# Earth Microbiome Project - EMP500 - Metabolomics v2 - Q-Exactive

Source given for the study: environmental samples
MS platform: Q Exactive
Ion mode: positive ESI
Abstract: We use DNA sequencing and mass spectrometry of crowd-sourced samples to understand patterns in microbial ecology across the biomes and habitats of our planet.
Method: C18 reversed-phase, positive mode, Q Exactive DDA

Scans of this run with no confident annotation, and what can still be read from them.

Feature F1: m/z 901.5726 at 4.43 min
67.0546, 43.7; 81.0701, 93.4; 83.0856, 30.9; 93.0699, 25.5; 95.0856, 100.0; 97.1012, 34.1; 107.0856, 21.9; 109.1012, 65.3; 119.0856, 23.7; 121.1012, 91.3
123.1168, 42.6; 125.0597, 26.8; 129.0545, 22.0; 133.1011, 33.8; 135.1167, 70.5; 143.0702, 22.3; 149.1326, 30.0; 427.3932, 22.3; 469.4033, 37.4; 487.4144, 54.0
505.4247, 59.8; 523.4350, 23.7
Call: By mass alone: 149.1326 C11H17+, 143.0702 C7H11O3+, 129.0545 C6H9O3+, 125.0597 C7H9O2+, 123.1168 C9H15+, 119.0856 C9H11+, 109.1012 C8H13+, 107.0856 C8H11+, 97.1012 C7H13+, 95.0856 C7H11+, 93.0699 C7H9+, 83.0856 C6H11+, 81.0701 C6H9+, 67.0546 C5H7+.

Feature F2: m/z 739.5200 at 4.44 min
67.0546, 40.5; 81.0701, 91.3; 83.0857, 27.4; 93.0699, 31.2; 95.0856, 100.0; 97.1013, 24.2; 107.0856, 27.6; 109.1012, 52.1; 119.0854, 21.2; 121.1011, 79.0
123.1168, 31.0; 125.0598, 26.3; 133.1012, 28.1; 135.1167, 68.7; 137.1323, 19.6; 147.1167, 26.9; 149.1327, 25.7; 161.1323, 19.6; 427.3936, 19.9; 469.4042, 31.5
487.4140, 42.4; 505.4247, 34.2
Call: By mass alone: 161.1323 C12H17+, 149.1327 C11H17+, 147.1167 C11H15+, 137.1323 C10H17+, 125.0598 C7H9O2+, 123.1168 C9H15+, 119.0854 C9H11+, 109.1012 C8H13+, 107.0856 C8H11+, 97.1013 C7H13+, 95.0856 C7H11+, 93.0699 C7H9+, 83.0857 C6H11+, 81.0701 C6H9+, 67.0546 C5H7+. Candidate ion formulas, none certain: C42H77O6P2+ (100% of fragment height).

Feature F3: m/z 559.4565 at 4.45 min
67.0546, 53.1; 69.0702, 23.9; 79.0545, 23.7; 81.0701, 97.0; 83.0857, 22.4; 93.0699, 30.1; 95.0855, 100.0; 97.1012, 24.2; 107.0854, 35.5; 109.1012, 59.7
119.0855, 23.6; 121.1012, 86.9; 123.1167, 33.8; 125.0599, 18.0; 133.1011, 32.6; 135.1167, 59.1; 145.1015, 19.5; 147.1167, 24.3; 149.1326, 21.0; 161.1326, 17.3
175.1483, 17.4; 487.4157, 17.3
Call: Tentative composition C32H63O7+. Another ion of the same compound would help confirm this.
Fragment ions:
- 487.4157 C32H55O3+ (H8O4 lost)
- 175.1483 C13H19+
- 161.1326 C12H17+
- 149.1326 C11H17+
- 147.1167 C11H15+
- 125.0599 C7H9O2+
- 123.1167 C9H15+
- 119.0855 C9H11+
- 109.1012 C8H13+
- 107.0854 C8H11+
- 97.1012 C7H13+
- 95.0855 C7H11+
- 93.0699 C7H9+
- 83.0857 C6H11+
- 81.0701 C6H9+
- 79.0545 C6H7+
- 69.0702 C5H9+
- 67.0546 C5H7+
